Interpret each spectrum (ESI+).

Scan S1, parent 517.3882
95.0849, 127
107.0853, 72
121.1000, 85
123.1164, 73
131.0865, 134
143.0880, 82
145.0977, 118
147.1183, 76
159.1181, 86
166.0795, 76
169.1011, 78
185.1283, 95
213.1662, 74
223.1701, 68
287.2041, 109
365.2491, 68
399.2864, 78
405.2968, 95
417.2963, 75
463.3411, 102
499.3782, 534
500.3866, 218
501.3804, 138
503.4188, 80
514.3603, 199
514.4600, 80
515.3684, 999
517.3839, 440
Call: Tentative composition C32H53O5+. RT = 575 s

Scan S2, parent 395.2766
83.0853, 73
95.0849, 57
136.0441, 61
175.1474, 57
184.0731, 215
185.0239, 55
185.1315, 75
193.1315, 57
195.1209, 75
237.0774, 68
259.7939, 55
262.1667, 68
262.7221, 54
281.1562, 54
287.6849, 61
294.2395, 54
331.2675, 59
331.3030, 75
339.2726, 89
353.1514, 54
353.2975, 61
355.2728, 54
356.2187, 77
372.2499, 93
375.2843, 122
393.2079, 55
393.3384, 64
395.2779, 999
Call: Low-mass fragments fit 95.0849 C7H11+, 83.0853 C6H11+. No formula scored well. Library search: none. RT = 517 s

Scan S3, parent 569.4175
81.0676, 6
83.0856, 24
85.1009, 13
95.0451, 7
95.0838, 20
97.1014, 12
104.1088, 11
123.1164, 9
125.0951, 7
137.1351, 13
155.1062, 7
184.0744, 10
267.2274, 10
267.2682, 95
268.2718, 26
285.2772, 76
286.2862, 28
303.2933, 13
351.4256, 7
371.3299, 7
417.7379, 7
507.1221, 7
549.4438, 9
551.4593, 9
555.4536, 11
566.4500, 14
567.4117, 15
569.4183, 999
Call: Tentative composition C34H58NaO5+. This ion alone may not settle the call. RT = 663 s.
Peaks:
83.0856 C6H11+
85.1009 C6H13+
97.1014 C7H13+
123.1164 C9H15+
125.0951 C8H13O+
155.1062 C9H15O2+
267.2682 C18H35O+
285.2772 C18H37O2+
371.3299 C26H43O+
569.4183 C34H58NaO5+ precursor

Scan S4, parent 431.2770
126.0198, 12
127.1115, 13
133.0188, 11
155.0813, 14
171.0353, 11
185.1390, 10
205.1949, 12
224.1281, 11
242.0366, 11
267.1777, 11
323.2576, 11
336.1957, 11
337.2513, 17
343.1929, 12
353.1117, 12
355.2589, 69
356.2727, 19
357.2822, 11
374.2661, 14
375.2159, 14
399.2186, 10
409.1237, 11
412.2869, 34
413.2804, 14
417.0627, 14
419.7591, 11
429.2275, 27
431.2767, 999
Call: Tentative composition C24H40NaO5+. RT = 323 s

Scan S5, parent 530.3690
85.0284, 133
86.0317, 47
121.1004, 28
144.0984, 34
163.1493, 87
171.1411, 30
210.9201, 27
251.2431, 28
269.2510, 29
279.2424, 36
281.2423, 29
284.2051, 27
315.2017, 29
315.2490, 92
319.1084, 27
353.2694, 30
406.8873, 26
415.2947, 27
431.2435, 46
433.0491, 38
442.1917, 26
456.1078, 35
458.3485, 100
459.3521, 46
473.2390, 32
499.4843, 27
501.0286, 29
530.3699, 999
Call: Low-mass fragments fit 121.1004 C9H13+, 85.0284 C4H5O2+. No formula scored well. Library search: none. RT = 389 s

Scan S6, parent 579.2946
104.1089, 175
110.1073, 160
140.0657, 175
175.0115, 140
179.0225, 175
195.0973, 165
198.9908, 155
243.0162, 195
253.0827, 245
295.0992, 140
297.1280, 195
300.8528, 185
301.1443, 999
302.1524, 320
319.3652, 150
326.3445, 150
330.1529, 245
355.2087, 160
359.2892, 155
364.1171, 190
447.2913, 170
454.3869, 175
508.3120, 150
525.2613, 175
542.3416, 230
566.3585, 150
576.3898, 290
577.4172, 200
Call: Tentative composition C32H44NaO8+. This scan alone may not settle the call. Much of the strong signal is not assigned to this ion. RT = 473 s

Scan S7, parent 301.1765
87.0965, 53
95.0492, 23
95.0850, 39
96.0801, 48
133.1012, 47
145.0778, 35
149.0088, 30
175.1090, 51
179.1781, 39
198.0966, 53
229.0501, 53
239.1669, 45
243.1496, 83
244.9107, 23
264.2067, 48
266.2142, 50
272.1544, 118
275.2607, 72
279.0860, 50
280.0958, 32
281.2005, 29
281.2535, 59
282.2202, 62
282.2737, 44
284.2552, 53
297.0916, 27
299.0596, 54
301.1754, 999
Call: Low-mass fragments fit 133.1012 C10H13+, 96.0801 C6H10N+, 95.0850 C7H11+, 95.0492 C6H7O+. No formula scored well. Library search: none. RT = 404 s

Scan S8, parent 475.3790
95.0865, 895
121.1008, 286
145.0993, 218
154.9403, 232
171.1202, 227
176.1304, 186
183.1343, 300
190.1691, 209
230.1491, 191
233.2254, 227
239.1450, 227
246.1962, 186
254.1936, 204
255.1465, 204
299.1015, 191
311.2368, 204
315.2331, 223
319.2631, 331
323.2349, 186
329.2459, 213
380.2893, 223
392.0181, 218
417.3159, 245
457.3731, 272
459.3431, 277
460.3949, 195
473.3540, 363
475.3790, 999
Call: Tentative composition C30H51O4+. RT = 529 s

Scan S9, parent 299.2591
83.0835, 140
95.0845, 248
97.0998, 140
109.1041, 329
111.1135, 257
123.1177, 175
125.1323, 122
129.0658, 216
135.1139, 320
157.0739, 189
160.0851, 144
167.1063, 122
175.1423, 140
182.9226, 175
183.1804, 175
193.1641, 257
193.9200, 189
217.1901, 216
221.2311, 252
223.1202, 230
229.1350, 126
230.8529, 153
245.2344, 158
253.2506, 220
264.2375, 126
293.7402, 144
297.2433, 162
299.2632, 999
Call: Low-mass fragments fit 125.1323 C9H17+. No formula scored well. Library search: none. RT = 504 s

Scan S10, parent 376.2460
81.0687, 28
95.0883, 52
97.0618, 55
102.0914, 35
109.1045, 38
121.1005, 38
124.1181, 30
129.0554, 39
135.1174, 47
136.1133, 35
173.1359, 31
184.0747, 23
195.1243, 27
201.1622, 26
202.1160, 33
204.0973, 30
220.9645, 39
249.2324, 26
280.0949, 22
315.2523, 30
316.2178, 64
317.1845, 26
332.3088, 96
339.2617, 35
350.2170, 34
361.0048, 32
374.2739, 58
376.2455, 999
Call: Low-mass fragments fit 121.1005 C9H13+, 102.0914 C5H12NO+. No formula scored well. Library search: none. RT = 522 s

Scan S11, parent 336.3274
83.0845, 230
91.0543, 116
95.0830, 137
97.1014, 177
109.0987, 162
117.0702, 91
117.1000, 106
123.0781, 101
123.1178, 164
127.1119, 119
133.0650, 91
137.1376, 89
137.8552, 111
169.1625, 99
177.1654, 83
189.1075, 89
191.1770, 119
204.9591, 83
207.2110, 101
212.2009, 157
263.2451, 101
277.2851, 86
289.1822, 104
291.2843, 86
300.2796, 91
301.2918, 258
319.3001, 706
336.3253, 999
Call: Tentative composition C22H42NO+. This scan alone may not settle the call. RT = 528 s

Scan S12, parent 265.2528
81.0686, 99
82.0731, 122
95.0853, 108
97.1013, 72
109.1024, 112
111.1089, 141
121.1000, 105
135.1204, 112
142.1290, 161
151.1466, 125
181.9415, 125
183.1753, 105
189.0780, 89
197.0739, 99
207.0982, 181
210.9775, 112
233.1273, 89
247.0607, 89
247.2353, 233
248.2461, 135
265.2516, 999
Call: Tentative composition C18H33O+. This ion alone may not settle the call. RT = 516 s

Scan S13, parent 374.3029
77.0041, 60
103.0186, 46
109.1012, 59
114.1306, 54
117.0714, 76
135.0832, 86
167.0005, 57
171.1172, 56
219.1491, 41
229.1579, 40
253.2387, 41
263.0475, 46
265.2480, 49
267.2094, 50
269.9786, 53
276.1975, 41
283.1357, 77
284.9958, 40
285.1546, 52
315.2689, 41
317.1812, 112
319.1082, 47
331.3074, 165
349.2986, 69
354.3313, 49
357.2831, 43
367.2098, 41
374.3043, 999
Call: Low-mass fragments fit 109.1012 C8H13+. No formula scored well. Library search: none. RT = 548 s

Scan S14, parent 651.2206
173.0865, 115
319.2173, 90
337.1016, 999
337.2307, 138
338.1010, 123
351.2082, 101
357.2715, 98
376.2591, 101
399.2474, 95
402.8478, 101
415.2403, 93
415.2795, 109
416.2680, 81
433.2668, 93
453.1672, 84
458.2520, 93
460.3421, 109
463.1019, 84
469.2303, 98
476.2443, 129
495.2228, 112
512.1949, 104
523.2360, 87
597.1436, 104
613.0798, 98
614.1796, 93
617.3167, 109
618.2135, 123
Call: Tentative composition C36H36NaO10+. This ion alone may not settle the call. RT = 391 s

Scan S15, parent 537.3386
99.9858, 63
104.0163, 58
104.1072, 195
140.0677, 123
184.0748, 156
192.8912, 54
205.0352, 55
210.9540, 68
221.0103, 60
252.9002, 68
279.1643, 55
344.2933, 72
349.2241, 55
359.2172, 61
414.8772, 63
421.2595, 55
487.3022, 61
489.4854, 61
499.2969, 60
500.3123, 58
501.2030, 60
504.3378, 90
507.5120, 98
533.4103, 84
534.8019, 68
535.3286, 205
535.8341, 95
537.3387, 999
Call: Low-mass fragments fit 104.1072 C5H14NO+. Possible markers: 104.1072 (choline). No formula scored well. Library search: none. RT = 458 s

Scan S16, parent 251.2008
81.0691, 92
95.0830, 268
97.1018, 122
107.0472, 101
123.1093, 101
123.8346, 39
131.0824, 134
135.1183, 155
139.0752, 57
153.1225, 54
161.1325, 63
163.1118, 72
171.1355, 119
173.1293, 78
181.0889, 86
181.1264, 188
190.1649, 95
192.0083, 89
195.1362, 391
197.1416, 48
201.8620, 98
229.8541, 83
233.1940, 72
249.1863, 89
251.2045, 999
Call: Low-mass fragments fit 163.1118 C11H15O+, 161.1325 C12H17+, 139.0752 C8H11O2+, 81.0691 C6H9+. No formula scored well. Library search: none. RT = 656 s

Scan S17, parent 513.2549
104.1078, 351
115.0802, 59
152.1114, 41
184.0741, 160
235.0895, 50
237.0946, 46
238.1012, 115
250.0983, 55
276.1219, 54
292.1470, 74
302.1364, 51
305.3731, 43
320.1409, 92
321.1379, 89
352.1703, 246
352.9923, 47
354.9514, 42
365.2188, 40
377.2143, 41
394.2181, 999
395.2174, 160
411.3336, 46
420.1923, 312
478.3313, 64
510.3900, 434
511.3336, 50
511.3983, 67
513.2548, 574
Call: Ion C32H34FN2O3+, likely [M+H]+ of C32H33FN2O3; structure open. RT = 513 s

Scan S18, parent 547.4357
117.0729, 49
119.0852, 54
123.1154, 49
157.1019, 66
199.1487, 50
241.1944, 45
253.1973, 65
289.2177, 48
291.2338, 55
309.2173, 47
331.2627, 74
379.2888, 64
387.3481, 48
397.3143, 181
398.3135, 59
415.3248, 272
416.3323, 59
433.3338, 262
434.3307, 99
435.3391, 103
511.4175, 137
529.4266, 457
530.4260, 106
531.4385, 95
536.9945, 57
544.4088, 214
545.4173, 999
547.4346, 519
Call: Tentative composition C34H59O5+. RT = 662 s

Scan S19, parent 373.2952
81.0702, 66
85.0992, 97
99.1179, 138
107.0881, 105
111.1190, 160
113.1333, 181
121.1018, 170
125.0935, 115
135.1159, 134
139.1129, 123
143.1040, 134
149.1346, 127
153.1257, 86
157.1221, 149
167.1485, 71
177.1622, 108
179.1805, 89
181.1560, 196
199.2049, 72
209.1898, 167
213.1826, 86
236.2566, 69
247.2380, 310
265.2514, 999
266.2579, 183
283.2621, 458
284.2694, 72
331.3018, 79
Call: Low-mass fragments fit 157.1221 C9H17O2+, 81.0702 C6H9+. No formula scored well. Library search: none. RT = 517 s

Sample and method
Organism or sample type: Homo sapiens
Instrument: maXis 4G
Preparation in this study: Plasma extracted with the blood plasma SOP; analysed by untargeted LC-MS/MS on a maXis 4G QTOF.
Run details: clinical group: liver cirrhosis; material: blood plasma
Study: Nobel twin study blood plasma
Tags: blood, serum, twins, NAFLD, Cirrhosis
